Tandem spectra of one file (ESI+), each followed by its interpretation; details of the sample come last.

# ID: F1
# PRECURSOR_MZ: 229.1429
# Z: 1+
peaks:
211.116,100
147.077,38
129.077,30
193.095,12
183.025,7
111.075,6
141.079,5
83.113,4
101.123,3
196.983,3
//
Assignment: Tentative composition C12H21O4+. This scan alone may not settle the call. Some main peaks are unassigned, so the spectrum may be mixed. Retention time: 1.5 min.

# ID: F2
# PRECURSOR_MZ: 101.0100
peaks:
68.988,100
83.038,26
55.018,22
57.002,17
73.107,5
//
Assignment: Reads as inorganic or metal-containing ion. This scan alone may not settle the call. Confidence 0.78. Retention time: 1.5 min.

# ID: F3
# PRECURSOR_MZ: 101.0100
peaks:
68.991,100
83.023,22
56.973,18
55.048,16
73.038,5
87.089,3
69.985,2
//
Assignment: Reads as inorganic or metal-containing ion. This scan alone may not settle the call. Confidence 0.78. Retention time: 1.5 min.

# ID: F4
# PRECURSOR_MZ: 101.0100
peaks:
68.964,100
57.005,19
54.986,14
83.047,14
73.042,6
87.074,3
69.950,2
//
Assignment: Reads as inorganic or metal-containing ion. This scan alone may not settle the call. Confidence 0.78. Retention time: 1.6 min.

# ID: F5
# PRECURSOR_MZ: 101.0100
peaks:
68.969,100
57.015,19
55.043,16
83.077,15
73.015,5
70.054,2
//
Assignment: Reads as inorganic or metal-containing ion. This scan alone may not settle the call. Confidence 0.78. Retention time: 1.6 min.

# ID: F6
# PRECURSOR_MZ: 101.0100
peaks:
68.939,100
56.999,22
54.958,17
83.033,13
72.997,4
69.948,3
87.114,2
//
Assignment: Reads as inorganic or metal-containing ion. This scan alone may not settle the call. Confidence 0.78. Retention time: 1.6 min.

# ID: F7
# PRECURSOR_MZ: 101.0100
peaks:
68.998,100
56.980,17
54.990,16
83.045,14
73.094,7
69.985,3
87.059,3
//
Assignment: Reads as inorganic or metal-containing ion. This scan alone may not settle the call. Confidence 0.78. Retention time: 1.6 min.

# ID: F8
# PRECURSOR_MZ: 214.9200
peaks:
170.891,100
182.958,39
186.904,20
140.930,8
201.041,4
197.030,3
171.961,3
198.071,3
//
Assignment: Reads as inorganic or metal-containing ion. Confidence 0.65. Retention time: 1.6 min.

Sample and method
Organism: Homo sapiens
Instrument: LTQ Orbitrap Velos (Thermo Scientific)
Material: maternal plasma
Title: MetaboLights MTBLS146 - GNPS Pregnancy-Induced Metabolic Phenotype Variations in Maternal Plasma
